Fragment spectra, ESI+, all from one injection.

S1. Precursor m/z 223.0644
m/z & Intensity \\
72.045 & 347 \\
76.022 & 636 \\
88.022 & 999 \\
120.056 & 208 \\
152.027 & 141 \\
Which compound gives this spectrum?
Best ion formula, uncertain: C9H11N4OS+. tR 14.2 min.
Chance of each structure for C9H10N4OS [M+H]+: CN(C)C(=S)On1nnc2ccccc21 (in silico), p=0.16; other, p=0.84
Assigned peaks: 72.045: C3H6NO+; 76.022: C2H6NS+; 88.022: C3H6NS+; 120.056: C6H6N3+; 152.027: C6H6N3S+ loss of C3H5NO

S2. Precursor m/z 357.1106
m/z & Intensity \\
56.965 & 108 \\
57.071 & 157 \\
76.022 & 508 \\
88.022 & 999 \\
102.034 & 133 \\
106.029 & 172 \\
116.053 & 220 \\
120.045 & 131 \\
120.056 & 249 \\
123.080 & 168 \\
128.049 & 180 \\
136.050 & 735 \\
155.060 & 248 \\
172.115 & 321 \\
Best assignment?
Fragments with one fitting formula: 136.050 C6H6N3O+, 128.049 C9H6N+, 123.080 C8H11O+, 120.056 C6H6N3+, 102.034 C7H4N+, 57.071 C4H9+. No formula scored well. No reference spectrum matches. tR 14.4 min.

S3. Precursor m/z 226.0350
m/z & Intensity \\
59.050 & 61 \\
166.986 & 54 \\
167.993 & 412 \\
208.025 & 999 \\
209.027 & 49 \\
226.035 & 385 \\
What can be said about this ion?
Tentatively 1-(1,3-benzothiazol-2-ylsulfanyl)propan-2-ol, CC(O)CSc1nc2ccccc2s1 or a related isomer (C10H11NOS2, [M+H]+). Likely class: Benzothiazoles. tR 14.5 min.
Chance of each structure for C10H11NOS2 [M+H]+: 1-(1,3-benzothiazol-2-ylsulfanyl)propan-2-ol, CC(O)CSc1nc2ccccc2s1, p=0.32; 3-(1,3-benzothiazol-2-ylsulfanyl)propan-1-ol, OCCCSc1nc2ccccc2s1, p=0.06; other, p=0.62
Assigned peaks: 59.050: C3H7O+; 167.993: C7H6NS2+ loss of C3H6O; 208.025: C10H10NS2+ loss of H2O; 226.035: precursor

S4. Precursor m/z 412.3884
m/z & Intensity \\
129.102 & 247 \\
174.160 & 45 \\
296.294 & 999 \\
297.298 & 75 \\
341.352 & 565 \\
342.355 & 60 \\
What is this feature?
Best ion formula, uncertain: C24H50N3O2+. tR 14.8 min.

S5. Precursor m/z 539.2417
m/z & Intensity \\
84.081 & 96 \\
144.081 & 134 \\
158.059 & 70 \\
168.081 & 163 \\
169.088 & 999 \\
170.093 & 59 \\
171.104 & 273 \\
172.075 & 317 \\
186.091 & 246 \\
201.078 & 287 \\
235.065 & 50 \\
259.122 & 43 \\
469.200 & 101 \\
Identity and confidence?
Fragments with one fitting formula: 144.081 C10H10N+, 84.081 C5H10N+. No formula scored well. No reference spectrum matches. tR 15.5 min.

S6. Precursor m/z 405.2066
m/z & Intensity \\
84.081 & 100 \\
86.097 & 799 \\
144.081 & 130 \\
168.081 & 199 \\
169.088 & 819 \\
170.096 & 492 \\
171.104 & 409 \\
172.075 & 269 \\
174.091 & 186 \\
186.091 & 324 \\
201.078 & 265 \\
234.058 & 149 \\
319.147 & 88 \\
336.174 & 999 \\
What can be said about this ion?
Fragments with one fitting formula: 144.081 C10H10N+, 86.097 C5H12N+, 84.081 C5H10N+. No formula scored well. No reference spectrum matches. tR 15.6 min.

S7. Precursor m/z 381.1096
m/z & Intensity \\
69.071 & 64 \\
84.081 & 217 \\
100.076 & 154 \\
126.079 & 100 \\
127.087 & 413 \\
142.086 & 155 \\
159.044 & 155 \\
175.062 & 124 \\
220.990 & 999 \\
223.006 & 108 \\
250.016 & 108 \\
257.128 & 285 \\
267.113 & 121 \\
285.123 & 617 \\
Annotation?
Fragments with one fitting formula: 142.086 C7H12NO2+, 127.087 C6H11N2O+, 100.076 C5H10NO+, 84.081 C5H10N+. No formula scored well. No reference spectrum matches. tR 16.3 min.

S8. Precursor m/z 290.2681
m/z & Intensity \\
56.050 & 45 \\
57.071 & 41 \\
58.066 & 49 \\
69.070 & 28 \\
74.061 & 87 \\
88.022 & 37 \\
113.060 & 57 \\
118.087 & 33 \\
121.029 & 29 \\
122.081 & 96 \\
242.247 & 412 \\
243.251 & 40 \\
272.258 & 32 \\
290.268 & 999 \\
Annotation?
Ion C16H36NO3+, likely [M+H]+ of C16H35NO3; structure open. Likely class: Organonitrogen compounds. tR 19.9 min.
Chance of each structure for C16H35NO3 [M+H]+: N,N-bis(2-hydroxyethyl)dodecan-1-amine oxide, CCCCCCCCCCCC[N+]([O-])(CCO)CCO, p=0.49; other, p=0.51
Assigned peaks: 56.050: C3H6N+; 57.071: C4H9+; 58.066: C3H8N+; 69.070: C5H9+; 74.061: C3H8NO+; 113.060: C6H9O2+; 118.087: C5H12NO2+; 122.081: C4H12NO3+; 242.247: C15H32NO+ loss of CH4O2; 272.258: C16H34NO2+ loss of H2O; 290.268: precursor

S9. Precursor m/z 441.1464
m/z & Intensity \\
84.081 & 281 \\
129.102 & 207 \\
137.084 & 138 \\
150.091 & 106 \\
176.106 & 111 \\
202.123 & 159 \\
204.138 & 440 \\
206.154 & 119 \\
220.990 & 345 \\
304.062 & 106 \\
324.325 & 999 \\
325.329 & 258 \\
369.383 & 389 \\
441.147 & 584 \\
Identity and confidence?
Fragments with one fitting formula: 129.102 C6H13N2O+, 84.081 C5H10N+. No formula scored well. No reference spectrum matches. tR 20.0 min.

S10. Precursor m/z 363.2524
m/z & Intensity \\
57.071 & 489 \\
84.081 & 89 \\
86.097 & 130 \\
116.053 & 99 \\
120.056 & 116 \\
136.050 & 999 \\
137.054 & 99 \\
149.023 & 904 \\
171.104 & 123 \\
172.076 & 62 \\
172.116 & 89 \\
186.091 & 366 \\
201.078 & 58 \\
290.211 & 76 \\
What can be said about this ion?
Fragments with one fitting formula: 136.050 C6H6N3O+, 120.056 C6H6N3+, 86.097 C5H12N+, 84.081 C5H10N+. No formula scored well. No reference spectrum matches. tR 21.4 min.

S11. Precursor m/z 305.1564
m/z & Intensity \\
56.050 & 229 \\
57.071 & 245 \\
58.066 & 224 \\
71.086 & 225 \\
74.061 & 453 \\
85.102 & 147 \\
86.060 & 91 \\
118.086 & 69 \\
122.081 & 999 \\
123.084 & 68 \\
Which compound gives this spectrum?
Fragments with one fitting formula: 122.081 C4H12NO3+, 118.086 C5H12NO2+, 86.060 C4H8NO+, 85.102 C6H13+, 74.061 C3H8NO+, 71.086 C5H11+. No formula scored well. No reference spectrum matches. tR 21.7 min.

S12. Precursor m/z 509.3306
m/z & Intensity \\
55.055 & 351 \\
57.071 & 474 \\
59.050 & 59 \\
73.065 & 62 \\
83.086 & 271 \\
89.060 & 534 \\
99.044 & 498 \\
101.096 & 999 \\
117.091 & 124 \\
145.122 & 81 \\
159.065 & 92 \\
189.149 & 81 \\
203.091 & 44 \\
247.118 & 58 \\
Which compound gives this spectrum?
Tentatively bis[2-[2-(2-butoxyethoxy)ethoxy]ethyl] pentanedioate, CCCCOCCOCCOCCOC(=O)CCCC(=O)OCCOCCOCCOCCCC or a related isomer (C25H48O10, [M+H]+). Likely class: Carboxylic acids and derivatives. tR 23.2 min.
Chance of each structure for C25H48O10 [M+H]+: bis[2-[2-(2-butoxyethoxy)ethoxy]ethyl] pentanedioate, CCCCOCCOCCOCCOC(=O)CCCC(=O)OCCOCCOCCOCCCC, p=0.38; CCCCOCCOCCOCCOC(=O)CC(C)C(=O)OCCOCCOCCOCCCC (in silico), p=0.03; other, p=0.59
Assigned peaks: 55.055: C4H7+; 57.071: C4H9+; 59.050: C3H7O+; 73.065: C4H9O+; 83.086: C6H11+; 89.060: C4H9O2+; 99.044: C5H7O2+; 101.096: C6H13O+; 117.091: C6H13O2+; 145.122: C8H17O2+; 159.065: C7H11O4+; 189.149: C10H21O3+; 247.118: C11H19O6+

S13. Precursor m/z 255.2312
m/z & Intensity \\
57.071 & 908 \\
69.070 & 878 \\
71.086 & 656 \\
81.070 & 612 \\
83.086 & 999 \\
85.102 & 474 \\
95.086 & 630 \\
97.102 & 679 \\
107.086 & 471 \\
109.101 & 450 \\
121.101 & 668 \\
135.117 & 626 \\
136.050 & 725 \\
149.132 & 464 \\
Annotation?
Fragments with one fitting formula: 109.101 C8H13+, 97.102 C7H13+, 95.086 C7H11+, 85.102 C6H13+, 83.086 C6H11+, 81.070 C6H9+, 71.086 C5H11+, 69.070 C5H9+. No formula scored well. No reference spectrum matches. tR 23.9 min.

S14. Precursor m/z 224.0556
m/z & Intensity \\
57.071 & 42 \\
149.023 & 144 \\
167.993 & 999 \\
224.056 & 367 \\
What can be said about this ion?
Ion C11H14NS2+, likely [M+H]+ of C11H13NS2; structure open. Likely class: Benzothiazoles. tR 30.8 min.
Chance of each structure for C11H13NS2 [M+H]+: Butylcaptax, CCCCSc1nc2ccccc2s1, p=0.19; 2-tert-butylsulfanyl-1,3-benzothiazole, CC(C)(C)Sc1nc2ccccc2s1, p=0.07; 2-(2-methylpropylsulfanyl)-1,3-benzothiazole, CC(C)CSc1nc2ccccc2s1, p=0.06; other, p=0.68
Assigned peaks: 57.071: C4H9+; 167.993: C7H6NS2+ loss of C4H8; 224.056: precursor

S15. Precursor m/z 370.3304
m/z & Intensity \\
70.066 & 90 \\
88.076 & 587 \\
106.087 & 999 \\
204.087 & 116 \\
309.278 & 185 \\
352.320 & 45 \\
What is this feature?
Likely the lipid FA 18:1 amide of diethanolamine (C22H43NO3, [M+H]+). tR 35.1 min.
Assigned peaks: 70.066: C4H8N+; 88.076: C4H10NO+; 106.087: C4H12NO2+

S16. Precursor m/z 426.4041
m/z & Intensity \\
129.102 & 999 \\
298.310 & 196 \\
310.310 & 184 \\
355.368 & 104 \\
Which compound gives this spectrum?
Fragments with one fitting formula: 129.102 C6H13N2O+. Tentative formulas, best first: C25H52N3O2+ (37% of fragment height). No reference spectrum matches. tR 35.9 min.

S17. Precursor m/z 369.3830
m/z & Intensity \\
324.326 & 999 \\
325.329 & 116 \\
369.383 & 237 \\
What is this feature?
Composition C23H49N2O+; not identified further. tR 38.1 min.

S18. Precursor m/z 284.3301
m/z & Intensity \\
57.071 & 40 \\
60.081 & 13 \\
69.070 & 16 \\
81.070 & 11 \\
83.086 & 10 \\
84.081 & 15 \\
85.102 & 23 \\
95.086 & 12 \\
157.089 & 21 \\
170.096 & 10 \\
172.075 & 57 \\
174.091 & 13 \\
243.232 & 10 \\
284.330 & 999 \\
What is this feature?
Best ion formula, uncertain: C19H42N+. This spectrum alone may not be enough to confirm it. tR 38.4 min.

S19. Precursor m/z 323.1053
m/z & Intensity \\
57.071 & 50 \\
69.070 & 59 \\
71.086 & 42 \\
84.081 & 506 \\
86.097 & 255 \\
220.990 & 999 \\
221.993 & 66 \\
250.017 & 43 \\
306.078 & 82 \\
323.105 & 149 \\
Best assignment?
Best ion formula, uncertain: C15H19N2O4S+. tR 39.3 min.
Assigned peaks: 57.071: C4H9+; 69.070: C5H9+; 71.086: C5H11+; 84.081: C5H10N+; 86.097: C5H12N+; 250.017: C11H8NO4S+ loss of C4H11N; 323.105: precursor

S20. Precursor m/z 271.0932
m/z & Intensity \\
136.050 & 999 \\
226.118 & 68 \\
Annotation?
Possibly a dimer of the ion at 136.050. Fragments with one fitting formula: 136.050 C6H6N3O+. Tentative formulas, best first: C12H11N6O2+ (48% of fragment height). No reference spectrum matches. tR 39.4 min.

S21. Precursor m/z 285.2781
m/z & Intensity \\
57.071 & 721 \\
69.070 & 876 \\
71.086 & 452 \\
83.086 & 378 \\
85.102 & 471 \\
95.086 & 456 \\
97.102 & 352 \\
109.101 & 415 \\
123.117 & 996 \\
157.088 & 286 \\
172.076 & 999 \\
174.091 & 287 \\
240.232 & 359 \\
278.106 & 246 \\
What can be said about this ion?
Fragments with one fitting formula: 97.102 C7H13+, 85.102 C6H13+, 83.086 C6H11+, 71.086 C5H11+, 69.070 C5H9+. No formula scored well. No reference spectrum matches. tR 39.5 min.

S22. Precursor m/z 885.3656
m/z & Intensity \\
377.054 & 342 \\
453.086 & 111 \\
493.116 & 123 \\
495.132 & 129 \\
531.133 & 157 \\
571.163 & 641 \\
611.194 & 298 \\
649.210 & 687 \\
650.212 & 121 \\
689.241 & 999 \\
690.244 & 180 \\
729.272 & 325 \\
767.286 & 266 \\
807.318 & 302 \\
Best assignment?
Best ion formula, uncertain: C53H59O8P2+. This scan alone may not settle the call. tR 39.7 min.

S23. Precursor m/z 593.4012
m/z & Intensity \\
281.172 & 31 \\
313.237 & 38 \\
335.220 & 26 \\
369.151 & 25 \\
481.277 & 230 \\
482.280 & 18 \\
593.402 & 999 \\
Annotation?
Ion C32H58NaO8+, likely [M+Na]+ of C32H58O8; structure open. tR 43.1 min.

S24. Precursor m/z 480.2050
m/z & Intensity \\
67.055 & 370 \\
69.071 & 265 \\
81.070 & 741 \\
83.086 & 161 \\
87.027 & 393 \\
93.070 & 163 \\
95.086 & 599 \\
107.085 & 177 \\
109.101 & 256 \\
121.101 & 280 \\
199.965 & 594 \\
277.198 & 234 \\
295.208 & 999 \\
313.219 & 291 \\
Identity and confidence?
Fragments with one fitting formula: 121.101 C9H13+, 109.101 C8H13+, 107.085 C8H11+, 95.086 C7H11+, 93.070 C7H9+, 83.086 C6H11+, 81.070 C6H9+, 69.071 C5H9+, 67.055 C5H7+. No formula scored well. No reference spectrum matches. tR 43.4 min.

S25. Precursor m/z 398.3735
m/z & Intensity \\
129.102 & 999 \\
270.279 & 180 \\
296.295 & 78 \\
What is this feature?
Best ion formula, uncertain: C23H48N3O2+. tR 43.6 min.
Assigned peaks: 129.102: C6H13N2O+; 270.279: C17H36NO+; 296.295: C19H38NO+

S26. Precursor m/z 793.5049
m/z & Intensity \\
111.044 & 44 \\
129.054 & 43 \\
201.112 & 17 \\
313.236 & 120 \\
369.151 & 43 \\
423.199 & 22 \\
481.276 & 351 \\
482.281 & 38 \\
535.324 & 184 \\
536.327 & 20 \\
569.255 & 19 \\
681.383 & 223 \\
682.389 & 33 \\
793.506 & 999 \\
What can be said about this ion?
Best ion formula, uncertain: C42H74NaO12+. tR 43.8 min.
Chance of each structure for C42H74O12 [M+Na]+: CCCCC(CC)COC(=O)CCCCC(=O)OCC(C)COC(=O)CCCCC(=O)OCC(C)COC(=O)CCCCC(=O)OCC(CC)CCCC (in silico), p=0.11; other, p=0.89
Assigned peaks: 111.044: C6H7O2+; 129.054: C6H9O3+; 201.112: C10H17O4+; 313.236: C16H34NaO4+; 535.324: C28H48NaO8+; 681.383: C34H58NaO12+; 793.506: precursor

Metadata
Source given for the study: environmental samples
Study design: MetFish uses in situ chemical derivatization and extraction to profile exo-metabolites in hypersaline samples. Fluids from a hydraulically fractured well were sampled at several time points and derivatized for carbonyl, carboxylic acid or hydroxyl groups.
Run details: method: carboxylic derivatization
Data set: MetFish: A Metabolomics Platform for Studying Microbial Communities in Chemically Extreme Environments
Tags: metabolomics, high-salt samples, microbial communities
